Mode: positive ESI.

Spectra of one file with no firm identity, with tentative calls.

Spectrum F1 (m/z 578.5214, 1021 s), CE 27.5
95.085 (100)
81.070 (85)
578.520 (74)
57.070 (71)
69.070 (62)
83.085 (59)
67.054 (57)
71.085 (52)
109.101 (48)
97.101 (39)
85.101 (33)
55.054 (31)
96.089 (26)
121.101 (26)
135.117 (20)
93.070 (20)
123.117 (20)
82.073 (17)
Low-mass fragments fit 135.117 C10H15+, 123.117 C9H15+, 121.101 C9H13+, 109.101 C8H13+, 97.101 C7H13+, 95.085 C7H11+, 93.070 C7H9+, 85.101 C6H13+, 83.085 C6H11+, 81.070 C6H9+, 71.085 C5H11+, 69.070 C5H9+, 67.054 C5H7+, 57.070 C4H9+, 55.054 C4H7+. No confident formula. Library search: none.

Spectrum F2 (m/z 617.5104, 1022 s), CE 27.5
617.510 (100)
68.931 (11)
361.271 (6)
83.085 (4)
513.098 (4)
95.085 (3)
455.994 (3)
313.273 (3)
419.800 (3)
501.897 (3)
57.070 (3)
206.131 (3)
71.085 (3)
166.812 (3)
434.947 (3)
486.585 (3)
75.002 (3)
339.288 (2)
Ion formula C37H70NaO5+; adduct and structure open. Another ion of the same compound would help confirm this.

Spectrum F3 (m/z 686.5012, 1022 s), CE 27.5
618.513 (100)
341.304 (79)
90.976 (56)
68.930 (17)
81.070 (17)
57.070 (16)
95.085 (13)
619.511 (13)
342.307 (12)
Low-mass fragments fit 95.085 C7H11+, 81.070 C6H9+, 57.070 C4H9+. No confident formula. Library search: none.

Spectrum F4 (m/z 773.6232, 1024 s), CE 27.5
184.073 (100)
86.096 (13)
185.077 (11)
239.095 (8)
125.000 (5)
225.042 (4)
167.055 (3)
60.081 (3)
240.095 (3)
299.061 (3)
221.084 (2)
Lipid PC O-36:2 (C44H86NO7P, [M+H]+); chains and positions are not fixed. The selected precursor is its M+1 isotope peak. (p = 0.92)

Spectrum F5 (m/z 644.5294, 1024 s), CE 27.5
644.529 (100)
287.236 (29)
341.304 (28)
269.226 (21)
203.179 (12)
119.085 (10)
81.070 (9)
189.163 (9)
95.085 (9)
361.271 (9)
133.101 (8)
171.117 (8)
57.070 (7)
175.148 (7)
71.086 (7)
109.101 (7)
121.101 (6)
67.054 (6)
Low-mass fragments fit 171.117 C13H15+, 133.101 C10H13+, 121.101 C9H13+, 119.085 C9H11+, 109.101 C8H13+, 95.085 C7H11+, 81.070 C6H9+, 71.086 C5H11+, 67.054 C5H7+, 57.070 C4H9+. No confident formula. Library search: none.

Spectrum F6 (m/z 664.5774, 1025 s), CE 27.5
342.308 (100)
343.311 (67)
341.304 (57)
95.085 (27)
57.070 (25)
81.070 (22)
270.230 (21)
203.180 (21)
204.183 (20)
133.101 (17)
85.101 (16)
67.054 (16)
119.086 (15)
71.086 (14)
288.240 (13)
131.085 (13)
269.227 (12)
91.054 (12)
Tentative composition C41H76NO5+. The selected precursor is its M+2 isotope peak. (p = 0.84)

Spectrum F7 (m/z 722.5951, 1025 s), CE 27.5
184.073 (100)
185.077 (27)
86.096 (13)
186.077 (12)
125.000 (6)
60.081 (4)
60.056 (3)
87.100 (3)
Ion formula C40H83NO7P+; adduct and structure open. Class: Glycerophospholipids. The selected precursor is its M+2 isotope peak. (p = 0.96)

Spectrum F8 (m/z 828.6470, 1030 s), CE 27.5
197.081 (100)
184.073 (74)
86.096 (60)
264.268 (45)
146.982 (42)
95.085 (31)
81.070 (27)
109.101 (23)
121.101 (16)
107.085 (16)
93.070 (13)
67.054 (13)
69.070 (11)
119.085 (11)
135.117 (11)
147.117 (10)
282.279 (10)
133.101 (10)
Low-mass fragments fit 147.117 C11H15+, 135.117 C10H15+, 133.101 C10H13+, 121.101 C9H13+, 119.085 C9H11+, 109.101 C8H13+, 107.085 C8H11+, 95.085 C7H11+, 93.070 C7H9+, 86.096 C5H12N+, 81.070 C6H9+, 69.070 C5H9+, 67.054 C5H7+. No confident formula. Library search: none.

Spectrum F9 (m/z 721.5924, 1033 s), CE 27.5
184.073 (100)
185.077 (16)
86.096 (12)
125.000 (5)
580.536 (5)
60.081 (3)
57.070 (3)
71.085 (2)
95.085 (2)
Ion formula C40H83NO7P+; adduct and structure open. Class: Glycerophospholipids. The selected precursor is its M+1 isotope peak. (p = 0.98)

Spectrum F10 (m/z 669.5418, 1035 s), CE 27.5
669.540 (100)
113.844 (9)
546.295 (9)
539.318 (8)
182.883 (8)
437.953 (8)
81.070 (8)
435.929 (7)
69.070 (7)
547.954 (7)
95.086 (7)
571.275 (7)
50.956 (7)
Ion formula C41H74NaO5+; adduct and structure open. Another ion of the same compound would help confirm this.

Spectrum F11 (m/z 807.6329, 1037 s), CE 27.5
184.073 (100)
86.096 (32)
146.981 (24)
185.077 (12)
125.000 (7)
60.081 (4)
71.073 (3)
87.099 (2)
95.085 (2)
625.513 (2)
Tentative composition C45H89N2NaO6P+. (p = 0.77).
Fragment ions: 146.981: C2H5NaO4P+; 86.096: C5H12N+

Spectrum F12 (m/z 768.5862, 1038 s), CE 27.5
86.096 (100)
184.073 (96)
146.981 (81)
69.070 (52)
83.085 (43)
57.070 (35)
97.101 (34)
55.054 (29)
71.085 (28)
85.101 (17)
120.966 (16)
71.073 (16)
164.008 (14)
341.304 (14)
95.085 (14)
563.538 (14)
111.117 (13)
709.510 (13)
Tentative composition C44H83NO7P+. Class: Glycerophospholipids. (p = 0.85).
Fragment ions: 563.538: C37H71O3+; 341.304: C21H41O3+; 111.117: C8H15+; 97.101: C7H13+; 95.085: C7H11+; 86.096: C5H12N+; 85.101: C6H13+; 83.085: C6H11+; 71.085: C5H11+; 69.070: C5H9+; 57.070: C4H9+; 55.054: C4H7+

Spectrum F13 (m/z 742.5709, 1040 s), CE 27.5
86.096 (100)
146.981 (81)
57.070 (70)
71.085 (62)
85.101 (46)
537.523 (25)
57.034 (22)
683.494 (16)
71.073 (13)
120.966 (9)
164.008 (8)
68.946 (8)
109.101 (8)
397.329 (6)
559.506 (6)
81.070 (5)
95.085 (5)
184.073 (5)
C40H82NNaO7P+; most likely C40H82NO7P as [M+Na]+. No structure assigned. Class: Glycerophospholipids. (p = 0.84).
Fragment ions: 537.523: C35H69O3+; 397.329: C22H46NaO4+; 164.008: C2H8NNaO4P+; 146.981: C2H5NaO4P+; 109.101: C8H13+; 95.085: C7H11+; 86.096: C5H12N+; 85.101: C6H13+; 81.070: C6H9+; 71.085: C5H11+; 57.070: C4H9+; 57.034: C3H5O+

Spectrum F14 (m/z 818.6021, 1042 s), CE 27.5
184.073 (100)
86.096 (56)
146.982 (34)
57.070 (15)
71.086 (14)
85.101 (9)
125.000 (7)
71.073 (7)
Low-mass fragments fit 86.096 C5H12N+, 85.101 C6H13+, 71.086 C5H11+, 57.070 C4H9+. No confident formula. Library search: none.

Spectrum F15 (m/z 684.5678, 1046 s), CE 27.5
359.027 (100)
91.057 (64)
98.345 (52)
Ion formula C42H79KNO3+; adduct and structure open. Another ion of the same compound would help confirm this. Some main peaks are unassigned, so the spectrum may be mixed.

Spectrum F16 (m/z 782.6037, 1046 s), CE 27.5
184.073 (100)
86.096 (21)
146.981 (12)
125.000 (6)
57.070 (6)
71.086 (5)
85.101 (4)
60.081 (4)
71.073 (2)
Tentative composition C45H85NO7P+.
Fragment ions: 125.000: C2H6O4P+; 86.096: C5H12N+; 71.086: C5H11+; 57.070: C4H9+

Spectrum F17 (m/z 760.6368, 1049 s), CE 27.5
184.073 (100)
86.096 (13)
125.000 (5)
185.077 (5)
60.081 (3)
Lipid SM 38:1;O2 (C43H87N2O6P, [M+H]+); chains and positions are not fixed. The selected precursor is its M+1 isotope peak. (p = 0.92)

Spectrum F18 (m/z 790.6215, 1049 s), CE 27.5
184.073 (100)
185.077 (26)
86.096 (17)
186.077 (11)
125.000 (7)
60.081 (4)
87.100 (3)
Likely the lipid PC 36:1 (C44H86NO8P, [M+H]+). The selected precursor is its M+2 isotope peak. (p = 0.82)

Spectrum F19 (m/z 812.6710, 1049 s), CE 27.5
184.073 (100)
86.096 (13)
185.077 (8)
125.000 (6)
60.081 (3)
Likely the lipid SM 42:3;O2 (C47H91N2O6P, [M+H]+). The selected precursor is its M+1 isotope peak. (p = 0.72)

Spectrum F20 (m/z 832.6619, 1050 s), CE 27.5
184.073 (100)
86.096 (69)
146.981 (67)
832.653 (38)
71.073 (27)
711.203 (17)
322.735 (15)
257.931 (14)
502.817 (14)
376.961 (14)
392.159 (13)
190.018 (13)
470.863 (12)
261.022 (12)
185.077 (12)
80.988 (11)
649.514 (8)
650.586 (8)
Low-mass fragments fit 86.096 C5H12N+. No confident formula. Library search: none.

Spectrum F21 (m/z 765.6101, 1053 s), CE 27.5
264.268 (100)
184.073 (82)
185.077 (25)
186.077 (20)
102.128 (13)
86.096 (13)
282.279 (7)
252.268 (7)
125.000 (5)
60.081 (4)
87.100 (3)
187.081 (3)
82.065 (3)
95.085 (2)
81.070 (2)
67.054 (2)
Low-mass fragments fit 102.128 C6H16N+, 86.096 C5H12N+. No confident formula. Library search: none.

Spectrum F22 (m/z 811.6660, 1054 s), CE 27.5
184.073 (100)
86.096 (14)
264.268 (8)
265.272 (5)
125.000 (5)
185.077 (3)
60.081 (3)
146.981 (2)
Likely the lipid SM 42:3;O2 (C47H91N2O6P, [M+H]+). (p = 0.76).
Fragment ions: 264.268: C18H34N+; 125.000: C2H6O4P+; 86.096: C5H12N+

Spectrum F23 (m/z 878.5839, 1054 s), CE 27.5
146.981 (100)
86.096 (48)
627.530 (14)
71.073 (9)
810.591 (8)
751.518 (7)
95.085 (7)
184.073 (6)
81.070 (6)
Low-mass fragments fit 95.085 C7H11+, 86.096 C5H12N+, 81.070 C6H9+. No confident formula. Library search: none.

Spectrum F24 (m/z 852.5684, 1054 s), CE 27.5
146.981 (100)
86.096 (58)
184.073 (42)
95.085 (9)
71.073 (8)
Low-mass fragments fit 95.085 C7H11+, 86.096 C5H12N+. No confident formula. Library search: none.

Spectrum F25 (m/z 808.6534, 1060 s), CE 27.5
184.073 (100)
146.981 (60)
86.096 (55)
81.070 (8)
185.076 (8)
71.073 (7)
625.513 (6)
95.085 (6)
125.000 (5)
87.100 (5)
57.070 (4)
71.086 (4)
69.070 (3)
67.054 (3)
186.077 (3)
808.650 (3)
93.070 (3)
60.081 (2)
Low-mass fragments fit 95.085 C7H11+, 86.096 C5H12N+, 81.070 C6H9+. No confident formula. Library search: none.
